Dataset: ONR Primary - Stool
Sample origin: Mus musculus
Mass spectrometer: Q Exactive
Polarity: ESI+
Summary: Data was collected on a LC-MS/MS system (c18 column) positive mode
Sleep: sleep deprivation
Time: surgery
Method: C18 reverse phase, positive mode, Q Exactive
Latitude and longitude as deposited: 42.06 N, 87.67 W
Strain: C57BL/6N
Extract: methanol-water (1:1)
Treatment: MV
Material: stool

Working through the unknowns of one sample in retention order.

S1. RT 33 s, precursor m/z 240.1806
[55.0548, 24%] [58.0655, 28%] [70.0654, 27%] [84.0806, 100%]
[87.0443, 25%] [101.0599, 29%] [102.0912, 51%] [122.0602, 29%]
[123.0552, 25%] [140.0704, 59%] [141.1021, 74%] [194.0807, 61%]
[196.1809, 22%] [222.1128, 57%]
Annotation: Ion formula probably C10H26NO5+. The call may need more than this one scan.

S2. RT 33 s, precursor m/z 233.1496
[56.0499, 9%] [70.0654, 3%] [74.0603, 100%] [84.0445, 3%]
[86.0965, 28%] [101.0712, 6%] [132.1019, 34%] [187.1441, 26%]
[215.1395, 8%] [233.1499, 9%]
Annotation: C10H21N2O4+; most likely C10H20N2O4 as [M+H]+. No structure assigned. Likely class: Carboxylic acids and derivatives.
Possible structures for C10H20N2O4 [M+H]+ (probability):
Threonylleucine, CC(C)CC(NC(=O)C(N)C(C)O)C(=O)O: 30%
Thr-Ile, CCC(C)C(NC(=O)C(N)C(C)O)C(=O)O: 10%
not listed: 60%
Peaks:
56.0499 C3H6N+
74.0603 C3H8NO+
86.0965 C5H12N+
101.0712 C4H9N2O+
132.1019 C6H14NO2+
187.1441 C9H19N2O2+ (CH2O2 lost)
215.1395 C10H19N2O3+ (H2O lost)
233.1499 precursor

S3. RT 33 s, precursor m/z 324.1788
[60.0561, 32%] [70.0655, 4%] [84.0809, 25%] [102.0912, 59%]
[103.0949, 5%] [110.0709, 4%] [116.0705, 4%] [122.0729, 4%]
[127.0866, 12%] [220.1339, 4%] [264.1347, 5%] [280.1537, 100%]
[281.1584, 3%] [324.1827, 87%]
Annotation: By mass alone: 127.0866 C6H11N2O+, 102.0912 C5H12NO+, 84.0809 C5H10N+. Possible markers: 84.0809 (lysine or pipecolate immonium). Formula: undetermined. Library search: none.

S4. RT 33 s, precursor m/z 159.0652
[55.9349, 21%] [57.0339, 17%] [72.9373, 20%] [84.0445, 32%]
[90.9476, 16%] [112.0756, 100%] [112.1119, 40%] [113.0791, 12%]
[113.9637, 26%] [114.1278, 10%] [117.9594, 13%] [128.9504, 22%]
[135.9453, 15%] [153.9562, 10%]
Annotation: Ion formula probably C7H11O4+. This scan alone may not settle the call. Some main peaks are unassigned, so the spectrum may be mixed.

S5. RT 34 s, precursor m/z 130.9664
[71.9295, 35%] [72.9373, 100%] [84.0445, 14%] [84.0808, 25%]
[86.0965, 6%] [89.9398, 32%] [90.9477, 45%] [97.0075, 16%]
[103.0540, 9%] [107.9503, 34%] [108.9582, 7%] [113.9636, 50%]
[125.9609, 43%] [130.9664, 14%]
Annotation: Reads as inorganic or metal-containing ion.

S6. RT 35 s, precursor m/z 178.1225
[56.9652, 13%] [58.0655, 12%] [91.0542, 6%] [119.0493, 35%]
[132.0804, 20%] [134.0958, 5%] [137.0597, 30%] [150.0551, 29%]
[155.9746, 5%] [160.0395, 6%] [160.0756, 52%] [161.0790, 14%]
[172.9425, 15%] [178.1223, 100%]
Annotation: Ion formula probably C11H16NO+. This scan alone may not settle the call.

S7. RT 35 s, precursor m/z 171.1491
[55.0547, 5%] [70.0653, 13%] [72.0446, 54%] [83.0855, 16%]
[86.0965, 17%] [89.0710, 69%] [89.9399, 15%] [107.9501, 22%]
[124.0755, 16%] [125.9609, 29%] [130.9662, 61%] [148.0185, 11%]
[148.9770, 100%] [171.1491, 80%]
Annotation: Ion formula probably C9H19N2O+.

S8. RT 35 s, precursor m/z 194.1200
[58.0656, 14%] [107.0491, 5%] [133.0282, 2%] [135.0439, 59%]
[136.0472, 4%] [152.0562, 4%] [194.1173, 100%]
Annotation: C11H16NO2+; most likely C11H15NO2 as [M+H]+. No structure assigned.
Possible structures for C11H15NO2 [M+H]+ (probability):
Butyl 4-aminobenzoate, CCCCOC(=O)c1ccc(N)cc1: 29%
pentyl pyridine-4-carboxylate, CCCCCOC(=O)c1ccncc1: 7%
not listed: 64%
Peaks:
58.0656 C3H8N+
107.0491 C7H7O+ (C4H9NO lost)
135.0439 C8H7O2+ (C3H9N lost)
194.1173 precursor

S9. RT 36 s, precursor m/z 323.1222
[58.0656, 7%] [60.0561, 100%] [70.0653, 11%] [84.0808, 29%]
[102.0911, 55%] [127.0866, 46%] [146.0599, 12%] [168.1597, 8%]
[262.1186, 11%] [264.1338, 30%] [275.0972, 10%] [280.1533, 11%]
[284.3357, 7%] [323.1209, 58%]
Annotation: Ion formula probably C13H20N2NaO6+. Another ion of the same compound would help confirm this.
Peaks:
58.0656 C3H8N+
70.0653 C4H8N+
84.0808 C5H10N+
102.0911 C5H12NO+
127.0866 C6H11N2O+
146.0599 C9H8NO+
323.1209 precursor

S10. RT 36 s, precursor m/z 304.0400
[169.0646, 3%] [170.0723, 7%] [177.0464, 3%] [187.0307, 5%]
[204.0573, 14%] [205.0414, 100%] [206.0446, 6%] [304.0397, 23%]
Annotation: Likely calcium adduct ion: CaC17H12O3+.

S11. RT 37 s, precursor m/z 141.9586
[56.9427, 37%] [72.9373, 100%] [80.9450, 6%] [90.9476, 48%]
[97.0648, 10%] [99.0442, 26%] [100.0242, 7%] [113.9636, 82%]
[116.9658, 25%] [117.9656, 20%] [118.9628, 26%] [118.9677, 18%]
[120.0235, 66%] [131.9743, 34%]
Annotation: Likely iron adduct ion: FeC3H4NO2+.

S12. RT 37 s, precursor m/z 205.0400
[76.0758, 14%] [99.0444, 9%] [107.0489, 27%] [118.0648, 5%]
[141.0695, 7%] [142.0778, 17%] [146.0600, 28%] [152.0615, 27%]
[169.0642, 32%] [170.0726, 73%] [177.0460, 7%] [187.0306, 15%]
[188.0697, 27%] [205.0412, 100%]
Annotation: C12H10ClO+; most likely C12H9ClO as [M+H]+. No structure assigned.
Peaks:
107.0489 C7H7O+ (C5H3Cl lost)
141.0695 C11H9+ (CHClO lost)
142.0778 C11H10+•
152.0615 C12H8+•
169.0642 C12H9O+ (HCl lost)
170.0726 C12H10O+•
177.0460 C11H10Cl+ (CO lost)
187.0306 C12H8Cl+ (H2O lost)
205.0412 precursor

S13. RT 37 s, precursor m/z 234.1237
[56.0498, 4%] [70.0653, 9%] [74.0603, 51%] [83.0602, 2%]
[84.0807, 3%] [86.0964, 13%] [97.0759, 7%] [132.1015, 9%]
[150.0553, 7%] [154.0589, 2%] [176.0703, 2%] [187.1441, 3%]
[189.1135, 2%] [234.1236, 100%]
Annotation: Ion formula probably C12H16N3O2+. The call may need more than this one scan.
Peaks:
56.0498 C3H6N+
70.0653 C4H8N+
74.0603 C3H8NO+
83.0602 C4H7N2+
84.0807 C5H10N+
86.0964 C5H12N+
97.0759 C5H9N2+
150.0553 C8H8NO2+ (C4H8N2 lost)
176.0703 C10H10NO2+ (C2H6N2 lost)
234.1236 precursor

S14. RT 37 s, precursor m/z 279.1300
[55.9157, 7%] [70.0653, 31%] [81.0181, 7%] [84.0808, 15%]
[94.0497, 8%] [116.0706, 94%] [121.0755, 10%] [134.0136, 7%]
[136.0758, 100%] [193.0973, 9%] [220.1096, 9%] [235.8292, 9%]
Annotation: Tentative formulas, best first: C9H19N4O6+ (score 0.55, explains 73%). The first would be C9H18N4O6 as [M+H]+. Assuming C9H19N4O6+: peaks explained: 136.0758 C8H10NO+, 121.0755 C7H9N2+, 116.0706 C5H10NO2+, 94.0497 C2H8NO3+, 84.0808 C5H10N+, 81.0181 CH5O4+, 70.0653 C4H8N+. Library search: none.

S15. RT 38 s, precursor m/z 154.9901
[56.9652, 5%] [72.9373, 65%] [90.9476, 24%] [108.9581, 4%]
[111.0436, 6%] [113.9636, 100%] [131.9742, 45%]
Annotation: Reads as inorganic or metal-containing ion.
